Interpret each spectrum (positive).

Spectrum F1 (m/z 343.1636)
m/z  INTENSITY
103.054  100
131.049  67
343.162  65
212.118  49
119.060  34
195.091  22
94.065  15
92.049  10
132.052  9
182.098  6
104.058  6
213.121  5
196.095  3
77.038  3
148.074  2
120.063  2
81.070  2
[M+H]+ of C22H19N3O; best candidate, uncertain: N-(N,N'-diphenylcarbamimidoyl)-3-phenylprop-2-enamide, O=C(C=Cc1ccccc1)NC(=Nc1ccccc1)Nc1ccccc1. Likely class: Cinnamic acids and derivatives. What was isolated is the M+1 isotope of that ion. (p = 0.61). RT = 6.8 min

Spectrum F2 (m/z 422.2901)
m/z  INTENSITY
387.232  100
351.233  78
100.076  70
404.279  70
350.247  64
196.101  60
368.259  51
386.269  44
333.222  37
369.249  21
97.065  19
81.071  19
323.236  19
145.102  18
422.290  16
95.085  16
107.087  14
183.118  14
Ion C24H40NO5+, likely [M+H]+ of C24H39NO5; structure open. Likely class: Steroids and steroid derivatives. (p = 0.83). RT = 6.6 min.
Peak formulas, by exact mass: 422.290 precursor; 404.279 C24H38NO4+ (H2O lost); 386.269 C24H36NO3+ (2 H2O lost); 369.249 C20H35NO5+•; 368.259 C24H34NO2+ (3 H2O lost); 351.233 C24H31O2+ (H9NO3 lost); 350.247 C24H32NO+ (H8O4 lost); 333.222 C24H29O+ (H11NO4 lost); 323.236 C23H31O+ (CH9NO4 lost); 145.102 C11H13+; 100.076 C5H10NO+; 97.065 C6H9O+; 95.085 C7H11+; 81.071 C6H9+

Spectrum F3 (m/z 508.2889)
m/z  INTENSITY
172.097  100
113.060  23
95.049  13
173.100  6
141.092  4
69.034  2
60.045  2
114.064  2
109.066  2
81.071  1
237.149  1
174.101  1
Best ion formula, uncertain: C27H42NO8+. (p = 0.72). RT = 6.8 min.
Peak formulas, by exact mass: 172.097 C8H14NO3+; 113.060 C6H9O2+; 95.049 C6H7O+

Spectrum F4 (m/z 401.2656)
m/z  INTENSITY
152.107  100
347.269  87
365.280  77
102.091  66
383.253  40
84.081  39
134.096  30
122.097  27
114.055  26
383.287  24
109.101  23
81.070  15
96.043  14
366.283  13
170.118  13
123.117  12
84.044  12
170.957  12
Ion C20H37N2O6+, likely [M+H]+ of C20H36N2O6; structure open. Likely class: Carboxylic acids and derivatives. This scan alone may not settle the call. (p = 0.90). RT = 6.9 min.
Candidates for C20H36N2O6 [M+H]+, with the chance of each: C=C(C)CC(NC(=O)C(CO)NC(=O)CCCCC(C)C)C(O)C1(CO)CO1 (in silico), p=0.17; none of these, p=0.83
Peak formulas, by exact mass: 383.253 C20H35N2O5+ (H2O lost); 170.118 C9H16NO2+; 152.107 C9H14NO+; 134.096 C9H12N+; 123.117 C9H15+; 122.097 C8H12N+; 114.055 C5H8NO2+; 109.101 C8H13+; 102.091 C5H12NO+; 96.043 C5H6NO+; 84.081 C5H10N+; 84.044 C4H6NO+; 81.070 C6H9+

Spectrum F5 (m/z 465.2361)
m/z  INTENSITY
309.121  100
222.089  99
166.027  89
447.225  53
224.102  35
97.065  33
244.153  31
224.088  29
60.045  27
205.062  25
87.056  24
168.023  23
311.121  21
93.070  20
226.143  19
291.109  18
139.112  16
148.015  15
Mass differences fit H2O to 447.225. Small ions: 97.065 C6H9O+, 93.070 C7H9+, 87.056 C3H7N2O+. No formula scored well. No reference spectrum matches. RT = 6.5 min

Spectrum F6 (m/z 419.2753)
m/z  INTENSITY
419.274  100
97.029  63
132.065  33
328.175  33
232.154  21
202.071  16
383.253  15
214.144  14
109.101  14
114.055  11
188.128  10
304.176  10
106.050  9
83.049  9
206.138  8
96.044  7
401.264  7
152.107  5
Ion C20H39N2O7+, likely [M+H]+ of C20H38N2O7; structure open. (p = 0.86). RT = 6.7 min.
Peak formulas, by exact mass: 419.274 precursor; 401.264 C20H37N2O6+ (H2O lost); 383.253 C20H35N2O5+ (2 H2O lost); 304.176 C14H26NO6+; 232.154 C11H22NO4+; 214.144 C11H20NO3+; 206.138 C9H20NO4+; 202.071 C8H12NO5+; 188.128 C9H18NO3+; 152.107 C9H14NO+; 132.065 C5H10NO3+; 114.055 C5H8NO2+; 109.101 C8H13+; 106.050 C3H8NO3+; 97.029 C5H5O2+; 96.044 C5H6NO+; 83.049 C5H7O+

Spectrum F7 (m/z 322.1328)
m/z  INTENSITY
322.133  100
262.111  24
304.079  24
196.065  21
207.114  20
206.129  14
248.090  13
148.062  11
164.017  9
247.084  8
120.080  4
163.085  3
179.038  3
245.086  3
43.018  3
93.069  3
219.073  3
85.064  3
Mass differences fit C2H4O2 to 262.111. Small ions: 120.080 C8H10N+, 93.069 C7H9+, 43.018 C2H3O+. Commonly read as 120.080 (phenylalanine immonium), though other structures fit. No formula scored well. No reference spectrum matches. RT = 6.5 min

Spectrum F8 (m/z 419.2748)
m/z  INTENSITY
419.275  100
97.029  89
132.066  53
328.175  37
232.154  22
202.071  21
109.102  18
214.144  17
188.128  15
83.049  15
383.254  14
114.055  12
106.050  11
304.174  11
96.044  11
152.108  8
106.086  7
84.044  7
Ion C20H39N2O7+, likely [M+H]+ of C20H38N2O7; structure open. (p = 0.86). RT = 6.7 min.
Peak formulas, by exact mass: 419.275 precursor; 383.254 C20H35N2O5+ (2 H2O lost); 304.174 C14H26NO6+; 232.154 C11H22NO4+; 214.144 C11H20NO3+; 202.071 C8H12NO5+; 188.128 C9H18NO3+; 132.066 C5H10NO3+; 114.055 C5H8NO2+; 109.102 C8H13+; 106.086 C4H12NO2+; 106.050 C3H8NO3+; 97.029 C5H5O2+; 96.044 C5H6NO+; 84.044 C4H6NO+; 83.049 C5H7O+

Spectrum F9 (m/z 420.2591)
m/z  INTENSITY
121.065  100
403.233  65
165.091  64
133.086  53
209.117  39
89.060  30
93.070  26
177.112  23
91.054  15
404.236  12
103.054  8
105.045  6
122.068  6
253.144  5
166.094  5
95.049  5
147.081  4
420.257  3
[M+NH4]+ of C20H34O8, probably OCCOCCOCCOCCOCCOCCOCCOc1ccccc1. Likely class: Phenol ethers. (p = 0.77). RT = 7.0 min.
Candidates for C20H34O8 [M+NH4]+, with the chance of each: OCCOCCOCCOCCOCCOCCOCCOc1ccccc1, p=0.77; none of these, p=0.23
Peak formulas, by exact mass: 420.257 precursor; 403.233 C20H35O8+ (NH3 lost); 209.117 C12H17O3+ (piece *CCOCCOCCOc1ccccc1); 177.112 C8H17O4+ (piece *CCOCCOCCOCCO); 165.091 C10H13O2+ (piece *CCOCCOc1ccccc1); 133.086 C6H13O3+ (piece *CCOCCOCCO); 121.065 C8H9O+ (piece *CCOc1ccccc1); 103.054 C8H7+; 95.049 C6H7O+ (piece *Oc1ccccc1); 93.070 C7H9+; 91.054 C7H7+; 89.060 C4H9O2+ (piece *CCOCCO)

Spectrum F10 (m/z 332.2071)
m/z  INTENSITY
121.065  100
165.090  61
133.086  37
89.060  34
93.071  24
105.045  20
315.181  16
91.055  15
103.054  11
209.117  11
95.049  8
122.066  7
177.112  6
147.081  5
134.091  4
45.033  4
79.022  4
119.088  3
[M+NH4]+ of C16H26O6, probably 2-[2-[2-[2-(2-phenoxyethoxy)ethoxy]ethoxy]ethoxy]ethanol, OCCOCCOCCOCCOCCOc1ccccc1. Likely class: Phenol ethers. (p = 0.75). RT = 6.6 min.
Candidates for C16H26O6 [M+NH4]+, with the chance of each: 2-[2-[2-[2-(2-phenoxyethoxy)ethoxy]ethoxy]ethoxy]ethanol, OCCOCCOCCOCCOCCOc1ccccc1, p=0.75; none of these, p=0.25
Peak formulas, by exact mass: 315.181 C16H27O6+ (NH3 lost); 177.112 C8H17O4+ (piece *CCOCCOCCOCCO); 165.090 C10H13O2+ (piece *CCOCCOc1ccccc1); 147.081 C10H11O+; 133.086 C6H13O3+ (piece *CCOCCOCCO); 121.065 C8H9O+ (piece *CCOc1ccccc1); 103.054 C8H7+; 95.049 C6H7O+ (piece *Oc1ccccc1); 93.071 C7H9+; 91.055 C7H7+; 89.060 C4H9O2+ (piece *CCOCCO); 45.033 C2H5O+

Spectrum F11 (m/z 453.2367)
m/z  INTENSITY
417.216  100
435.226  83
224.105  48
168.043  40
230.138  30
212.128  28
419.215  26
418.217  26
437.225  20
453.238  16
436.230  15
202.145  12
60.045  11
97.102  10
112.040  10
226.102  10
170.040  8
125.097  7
Mass differences fit H2O to 435.226, 2 H2O to 417.216. Small ions: 112.040 C5H6NO2+, 97.102 C7H13+, 60.045 C2H6NO+. No formula scored well. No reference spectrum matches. RT = 6.6 min

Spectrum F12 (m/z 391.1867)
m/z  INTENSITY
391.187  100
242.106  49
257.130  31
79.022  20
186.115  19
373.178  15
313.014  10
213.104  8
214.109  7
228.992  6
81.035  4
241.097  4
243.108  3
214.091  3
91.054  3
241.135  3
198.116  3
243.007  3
Mass differences fit H2O to 373.178. Small ions: 91.054 C7H7+. No formula scored well. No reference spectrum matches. RT = 6.6 min

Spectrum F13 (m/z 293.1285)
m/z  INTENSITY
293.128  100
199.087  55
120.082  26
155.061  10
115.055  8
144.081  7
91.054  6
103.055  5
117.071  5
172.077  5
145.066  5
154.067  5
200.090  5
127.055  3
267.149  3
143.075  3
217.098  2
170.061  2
[M+H]+ of C18H16N2O2; a weak lead is 4-({5-[(4-hydroxyphenyl)methyl]pyrazin-2-yl}methyl)phenol, Oc1ccc(Cc2cnc(Cc3ccc(O)cc3)cn2)cc1 or something close to it. Likely class: Phenols. (p = 0.52). RT = 6.6 min.
Candidates for C18H16N2O2 [M+H]+, with the chance of each: 4-({5-[(4-hydroxyphenyl)methyl]pyrazin-2-yl}methyl)phenol, Oc1ccc(Cc2cnc(Cc3ccc(O)cc3)cn2)cc1, p=0.32; Lentzeacin C, Oc1ccc(Cc2cncc(Cc3ccc(O)cc3)n2)cc1, p=0.04; none of these, p=0.64
Peak formulas, by exact mass: 293.128 precursor; 217.098 C12H13N2O2+ (C6H4 lost); 199.087 C12H11N2O+ (C6H6O lost); 172.077 C11H10NO+; 155.061 C10H7N2+; 144.081 C10H10N+; 127.055 C10H7+; 120.082 C8H10N+; 117.071 C9H9+; 115.055 C9H7+; 103.055 C8H7+; 91.054 C7H7+

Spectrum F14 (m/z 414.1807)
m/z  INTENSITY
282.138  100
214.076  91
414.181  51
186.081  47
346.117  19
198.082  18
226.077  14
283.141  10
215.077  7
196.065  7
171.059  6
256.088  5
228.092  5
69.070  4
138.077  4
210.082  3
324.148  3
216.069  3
Mass differences fit C5H8 to 346.117, C5H8O4 to 282.138. No formula scored well. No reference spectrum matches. RT = 6.7 min

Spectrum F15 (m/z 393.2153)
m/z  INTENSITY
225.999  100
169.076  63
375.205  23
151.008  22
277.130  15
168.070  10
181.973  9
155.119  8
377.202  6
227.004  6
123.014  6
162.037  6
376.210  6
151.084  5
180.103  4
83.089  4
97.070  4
Mass differences fit H2O to 375.205. Small ions: 155.119 C8H15N2O+. No formula scored well. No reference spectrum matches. RT = 6.9 min

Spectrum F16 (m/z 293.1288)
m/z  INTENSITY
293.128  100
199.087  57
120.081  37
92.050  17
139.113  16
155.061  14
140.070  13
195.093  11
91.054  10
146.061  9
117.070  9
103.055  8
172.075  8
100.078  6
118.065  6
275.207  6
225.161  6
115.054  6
Best ion formula, uncertain: C18H17N2O2+. (p = 0.59). RT = 6.6 min.
Peak formulas, by exact mass: 293.128 precursor; 199.087 C12H11N2O+ (C6H6O lost); 172.075 C11H10NO+; 155.061 C10H7N2+; 140.070 C7H10NO2+; 120.081 C8H10N+; 118.065 C8H8N+; 117.070 C9H9+; 115.054 C9H7+; 103.055 C8H7+; 92.050 C6H6N+; 91.054 C7H7+

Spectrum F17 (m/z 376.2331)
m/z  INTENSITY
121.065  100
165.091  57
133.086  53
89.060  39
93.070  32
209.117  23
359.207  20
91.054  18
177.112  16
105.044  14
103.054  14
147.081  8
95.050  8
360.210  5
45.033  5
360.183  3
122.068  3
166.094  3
[M+NH4]+ of C18H30O7, probably OCCOCCOCCOCCOCCOCCOc1ccccc1. Likely class: Phenol ethers. (p = 0.77). RT = 6.8 min.
Candidates for C18H30O7 [M+NH4]+, with the chance of each: OCCOCCOCCOCCOCCOCCOc1ccccc1, p=0.77; none of these, p=0.23
Peak formulas, by exact mass: 359.207 C18H31O7+ (NH3 lost); 177.112 C8H17O4+ (piece *CCOCCOCCOCCO); 165.091 C10H13O2+ (piece *CCOCCOc1ccccc1); 147.081 C10H11O+; 133.086 C6H13O3+ (piece *CCOCCOCCO); 121.065 C8H9O+ (piece *CCOc1ccccc1); 103.054 C8H7+; 95.050 C6H7O+ (piece *Oc1ccccc1); 93.070 C7H9+; 91.054 C7H7+; 89.060 C4H9O2+ (piece *CCOCCO); 45.033 C2H5O+

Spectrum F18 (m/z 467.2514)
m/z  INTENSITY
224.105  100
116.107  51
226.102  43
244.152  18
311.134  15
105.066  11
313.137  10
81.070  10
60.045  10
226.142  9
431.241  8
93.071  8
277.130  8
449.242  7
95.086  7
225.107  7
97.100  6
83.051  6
Small ions: 116.107 C6H14NO+, 95.086 C7H11+, 93.071 C7H9+, 81.070 C6H9+, 60.045 C2H6NO+. No formula scored well. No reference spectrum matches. RT = 6.7 min

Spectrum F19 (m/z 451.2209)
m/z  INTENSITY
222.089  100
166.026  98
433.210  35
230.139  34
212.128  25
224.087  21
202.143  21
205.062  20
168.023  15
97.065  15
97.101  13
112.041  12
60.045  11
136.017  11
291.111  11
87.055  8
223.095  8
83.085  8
Mass differences fit H2O to 433.210. Small ions: 97.101 C7H13+, 87.055 C3H7N2O+, 83.085 C6H11+, 60.045 C2H6NO+. No formula scored well. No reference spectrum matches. RT = 6.8 min

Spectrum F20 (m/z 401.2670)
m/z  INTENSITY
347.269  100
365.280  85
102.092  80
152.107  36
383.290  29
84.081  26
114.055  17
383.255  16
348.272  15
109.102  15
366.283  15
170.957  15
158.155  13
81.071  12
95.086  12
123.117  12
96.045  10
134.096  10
Mass differences fit H2O to 383.255. Small ions: 152.107 C9H14NO+, 134.096 C9H12N+, 123.117 C9H15+, 114.055 C5H8NO2+, 109.102 C8H13+, 102.092 C5H12NO+, 96.045 C5H6NO+, 95.086 C7H11+, 84.081 C5H10N+, 81.071 C6H9+. Commonly read as 84.081 (lysine or pipecolate immonium), though other structures fit. No formula scored well. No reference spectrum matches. RT = 6.8 min

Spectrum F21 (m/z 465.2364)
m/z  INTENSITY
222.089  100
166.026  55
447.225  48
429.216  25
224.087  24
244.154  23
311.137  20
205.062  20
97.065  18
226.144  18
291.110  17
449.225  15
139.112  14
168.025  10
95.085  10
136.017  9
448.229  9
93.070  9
Mass differences fit H2O to 447.225, 2 H2O to 429.216. Small ions: 139.112 C9H15O+, 97.065 C6H9O+, 95.085 C7H11+, 93.070 C7H9+. No formula scored well. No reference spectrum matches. RT = 6.7 min

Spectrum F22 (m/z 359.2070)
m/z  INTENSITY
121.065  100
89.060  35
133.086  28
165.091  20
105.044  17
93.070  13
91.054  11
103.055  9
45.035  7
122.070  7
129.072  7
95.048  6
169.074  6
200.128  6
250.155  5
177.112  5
[M+H]+ of C18H30O7; best candidate, uncertain: OCCOCCOCCOCCOCCOCCOc1ccccc1. Likely class: Phenol ethers. (p = 0.65). RT = 6.9 min.
Candidates for C18H30O7 [M+H]+, with the chance of each: OCCOCCOCCOCCOCCOCCOc1ccccc1, p=0.65; none of these, p=0.35
Peak formulas, by exact mass: 177.112 C8H17O4+; 165.091 C10H13O2+; 133.086 C6H13O3+; 121.065 C8H9O+; 103.055 C8H7+; 95.048 C6H7O+; 93.070 C7H9+; 91.054 C7H7+; 89.060 C4H9O2+

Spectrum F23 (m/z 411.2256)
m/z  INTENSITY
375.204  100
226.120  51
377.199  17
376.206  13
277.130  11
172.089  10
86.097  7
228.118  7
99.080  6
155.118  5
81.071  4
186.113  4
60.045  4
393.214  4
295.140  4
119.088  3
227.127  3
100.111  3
Ion C19H36KN2O5+, likely [M+K]+ of C19H36N2O5; structure open. Another ion of the same compound would help confirm this. (p = 0.79). RT = 6.9 min.
Peak formulas, by exact mass: 393.214 C19H34KN2O4+ (H2O lost); 375.204 C19H32KN2O3+ (2 H2O lost); 277.130 C13H22KN2O2+; 226.120 C10H21KNO2+; 155.118 C8H15N2O+; 99.080 C6H11O+; 86.097 C5H12N+; 81.071 C6H9+; 60.045 C2H6NO+

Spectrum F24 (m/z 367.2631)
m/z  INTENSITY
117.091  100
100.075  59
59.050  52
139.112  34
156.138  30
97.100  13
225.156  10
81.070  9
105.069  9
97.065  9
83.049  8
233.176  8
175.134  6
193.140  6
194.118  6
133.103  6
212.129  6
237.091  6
Small ions: 117.091 C6H13O2+, 97.100 C7H13+, 97.065 C6H9O+, 81.070 C6H9+, 59.050 C3H7O+. No formula scored well. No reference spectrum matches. RT = 6.7 min

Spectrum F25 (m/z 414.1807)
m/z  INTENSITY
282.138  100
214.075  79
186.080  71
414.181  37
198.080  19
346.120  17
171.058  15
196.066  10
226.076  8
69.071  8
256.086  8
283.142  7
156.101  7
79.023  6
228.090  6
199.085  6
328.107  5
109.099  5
Mass differences fit C5H8 to 346.120, C5H8O4 to 282.138. Small ions: 69.071 C5H9+. No formula scored well. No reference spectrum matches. RT = 6.7 min

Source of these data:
Sample origin: Streptomyces sp. BRA-346
Acquired on: ESI-qQTOF Impact II
Medium: A1 medium
Treatment: sodium butyrate
Dose: 50 uM
Dataset: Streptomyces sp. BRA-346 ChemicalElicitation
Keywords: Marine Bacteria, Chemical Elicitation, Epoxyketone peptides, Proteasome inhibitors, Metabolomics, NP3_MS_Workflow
